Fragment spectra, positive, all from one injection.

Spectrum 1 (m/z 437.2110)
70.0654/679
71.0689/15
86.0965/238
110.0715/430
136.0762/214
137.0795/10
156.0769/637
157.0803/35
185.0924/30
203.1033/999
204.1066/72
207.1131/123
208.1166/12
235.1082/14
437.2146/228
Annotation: Fragments with one fitting formula: 156.0769 C6H10N3O2+, 136.0762 C8H10NO+, 110.0715 C5H8N3+, 86.0965 C5H12N+, 70.0654 C4H8N+. Eluted at 1.5 min.

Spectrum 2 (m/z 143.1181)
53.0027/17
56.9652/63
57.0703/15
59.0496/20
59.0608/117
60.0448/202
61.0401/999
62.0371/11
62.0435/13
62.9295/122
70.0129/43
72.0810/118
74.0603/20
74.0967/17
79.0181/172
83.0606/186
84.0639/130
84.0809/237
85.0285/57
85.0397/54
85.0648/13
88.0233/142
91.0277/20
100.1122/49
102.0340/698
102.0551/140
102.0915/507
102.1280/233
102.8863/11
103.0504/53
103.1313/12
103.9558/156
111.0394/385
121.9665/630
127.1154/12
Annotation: The ion is C7H15N2O+. Much of the strong signal is not assigned to this ion. Eluted at 6.2 min.

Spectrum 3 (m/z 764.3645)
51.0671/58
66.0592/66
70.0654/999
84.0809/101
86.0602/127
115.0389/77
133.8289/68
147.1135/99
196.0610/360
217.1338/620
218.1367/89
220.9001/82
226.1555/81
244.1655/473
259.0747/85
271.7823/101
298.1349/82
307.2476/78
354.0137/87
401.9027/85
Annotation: Fragments with one fitting formula: 147.1135 C6H15N2O2+, 115.0389 C5H7O3+, 86.0602 C4H8NO+, 84.0809 C5H10N+, 70.0654 C4H8N+. Eluted at 2.9 min.

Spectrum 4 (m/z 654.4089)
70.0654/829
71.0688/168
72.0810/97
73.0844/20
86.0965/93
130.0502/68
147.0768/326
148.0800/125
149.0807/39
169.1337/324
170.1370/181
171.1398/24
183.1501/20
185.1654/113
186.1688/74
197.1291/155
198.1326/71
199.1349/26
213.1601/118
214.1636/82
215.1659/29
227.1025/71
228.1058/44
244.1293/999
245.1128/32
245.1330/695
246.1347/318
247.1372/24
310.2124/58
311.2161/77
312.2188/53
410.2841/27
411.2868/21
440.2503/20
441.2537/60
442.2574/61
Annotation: Fragments with one fitting formula: 169.1337 C9H17N2O+, 147.0768 C5H11N2O3+, 130.0502 C5H8NO3+, 86.0965 C5H12N+, 72.0810 C4H10N+, 70.0654 C4H8N+. Eluted at 3.7 min.

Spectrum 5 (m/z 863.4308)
50.9141/64
55.0827/54
57.8905/62
69.9408/70
70.0654/999 [C4H8N+]
120.0810/185 [C8H10N+]
141.1027/173 [C7H13N2O+]
143.0689/87
169.0974/102 [C8H13N2O2+]
195.1500/93 [C11H19N2O+]
196.8333/81
199.1084/158 [C9H15N2O3+]
217.1333/76 [C13H17N2O+]
227.1028/491 [C10H15N2O4+]
236.0784/87 [C9H10N5O3+]
518.5276/85
652.1384/89
684.8155/79
737.0847/88
745.5006/90
Annotation: C43H59N8O11+; most likely C43H58N8O11 as [M+H]+. No structure assigned. Class: Polypeptides. Eluted at 5.0 min.

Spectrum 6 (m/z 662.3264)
70.0655/470 [C4H8N+]
73.0493/51
75.1016/47
82.9306/54
86.0969/97 [C5H12N+]
130.0502/68 [C5H8NO3+]
133.1485/55
147.0769/278 [C5H11N2O3+]
198.2034/60
221.1039/139 [C10H13N4O2+]
223.0831/99 [C9H11N4O3+]
244.1294/999 [C10H18N3O4+]
249.0984/351
267.9238/62
306.1199/346
307.1217/61
307.8415/70
402.8011/82
438.7321/65
Annotation: C29H44N9O9+; most likely C29H43N9O9 as [M+H]+. No structure assigned. Class: Polypeptides. Eluted at 3.0 min.
Candidates for C29H43N9O9 [M+H]+, with the chance of each: CCC(C)C(NC(=O)CNC(=O)C(Cc1cnc[nH]1)NC(=O)C1CCC(=O)N1)C(=O)N1CCCC1C(=O)NC(CCC(N)=O)C(=O)O (in silico) 0.08; CC(C)CC(NC(=O)CNC(=O)C(Cc1cnc[nH]1)NC(=O)C1CCC(=O)N1)C(=O)N1CCCC1C(=O)NC(CCC(N)=O)C(=O)O (in silico) 0.03; none of these 0.89

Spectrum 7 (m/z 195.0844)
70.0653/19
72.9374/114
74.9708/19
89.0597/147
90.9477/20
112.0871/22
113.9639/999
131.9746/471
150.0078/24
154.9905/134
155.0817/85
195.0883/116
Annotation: Fragments with one fitting formula: 89.0597 C4H9O2+. Eluted at 1.9 min.

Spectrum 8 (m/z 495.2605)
70.0654/999 [C4H8N+]
72.0810/214 [C4H10N+]
82.9399/49
84.0445/235 [C4H6NO+]
86.0965/244 [C5H12N+]
109.0173/64
110.0715/83 [C5H8N3+]
116.0708/90 [C5H10NO2+]
120.0811/113 [C8H10N+]
123.0783/58 [C6H12NaO+]
156.9622/66
172.8699/60
177.9568/58
198.0539/68
217.1331/52 [C13H17N2O+]
229.1547/241 [C11H21N2O3+]
266.9148/60
319.3535/67
382.1738/328 [C19H25N3NaO4+]
458.6964/72
495.2577/330 [precursor]
Annotation: C25H36N4NaO5+; most likely C25H36N4O5 as [M+Na]+. No structure assigned. Class: Polypeptides. Another ion of the same compound would help confirm this. Eluted at 4.6 min.

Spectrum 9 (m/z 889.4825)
61.0246/36
63.0532/47
66.0641/43
69.0425/51
70.0654/999 [C4H8N+]
70.1046/47
72.8815/43
106.0685/49
120.0811/59 [C8H10N+]
121.9817/56
127.0871/91 [C6H11N2O+]
136.0765/67 [C8H10NO+]
136.9442/55
150.1361/52
155.0817/288 [C7H11N2O2+]
217.1334/356 [C13H17N2O+]
229.1548/941 [C11H21N2O3+]
235.1439/81 [C13H19N2O2+]
245.1286/79 [C14H17N2O2+]
267.1711/54 [C14H23N2O3+]
286.1765/64 [C13H24N3O4+]
359.2230/57
383.2294/428
386.1662/54
451.2360/50
485.9536/53
551.6025/56
681.2539/63
761.4859/64
Annotation: Tentatively CCC(C)C(NC(=O)C1CCCN1C(=O)CNC(=O)C1CCCN1C(=O)C(Cc1ccccc1)NC(=O)C1CCCN1C(=O)C(Cc1ccc(O)cc1)NC(=O)C(N)C(C)C)C(=O)O or a related isomer (C46H64N8O10, [M+H]+). Class: Carboxylic acids and derivatives. Eluted at 5.3 min.
Candidates for C46H64N8O10 [M+H]+, with the chance of each: CCC(C)C(NC(=O)C1CCCN1C(=O)CNC(=O)C1CCCN1C(=O)C(Cc1ccccc1)NC(=O)C1CCCN1C(=O)C(Cc1ccc(O)cc1)NC(=O)C(N)C(C)C)C(=O)O 0.23; CCC(C)C(NC(=O)C1CCCN1C(=O)CNC(=O)C1CCCN1C(=O)C(Cc1ccccc1)NC(=O)C1CCCN1C(=O)C(NC(=O)C(N)Cc1ccc(O)cc1)C(C)C)C(=O)O (in silico) 0.03; none of these 0.74

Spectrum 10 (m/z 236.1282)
95.9090/54
113.9866/71
120.0810/999 [C8H10N+]
125.9649/67
131.0499/56 [C9H7O+]
131.9973/117
141.1415/59
150.0076/124
150.0133/76
154.9670/98
155.0131/84
166.0864/648 [C9H12NO2+]
172.9776/242
173.0235/84
187.9487/60
195.0885/122 [C10H13NO3+•]
195.9945/97
218.7523/64
Annotation: [M+H]+ of C13H17NO3; best candidate, uncertain: Phe-C4:0, CCCC(=O)NC(Cc1ccccc1)C(=O)O. Class: Carboxylic acids and derivatives. Eluted at 5.4 min.
Candidates for C13H17NO3 [M+H]+, with the chance of each: Phe-C4:0, CCCC(=O)NC(Cc1ccccc1)C(=O)O 0.68; 2-(2-methylpropanoylamino)-3-phenylpropanoic acid, CC(C)C(=O)NC(Cc1ccccc1)C(=O)O 0.08; none of these 0.24

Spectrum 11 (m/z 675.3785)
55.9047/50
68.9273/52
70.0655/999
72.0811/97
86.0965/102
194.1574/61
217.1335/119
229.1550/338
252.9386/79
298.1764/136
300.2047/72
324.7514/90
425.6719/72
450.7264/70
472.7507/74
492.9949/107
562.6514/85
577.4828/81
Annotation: Fragments with one fitting formula: 86.0965 C5H12N+, 72.0811 C4H10N+, 70.0655 C4H8N+. Eluted at 4.4 min.

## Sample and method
Source: Staphylococcus aureus
Instrument: Q Exactive
Preparation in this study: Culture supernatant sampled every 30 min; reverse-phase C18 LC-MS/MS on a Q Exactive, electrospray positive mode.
Run details: method: C18 reverse phase, positive ESI, Q Exactive; strain: USA300; medium: cation-adjusted Mueller-Hinton broth; material: culture supernatant; time: 190 min
Dataset: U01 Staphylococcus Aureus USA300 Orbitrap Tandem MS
Keywords: RPMI, CA-MHB, Exometabolomics
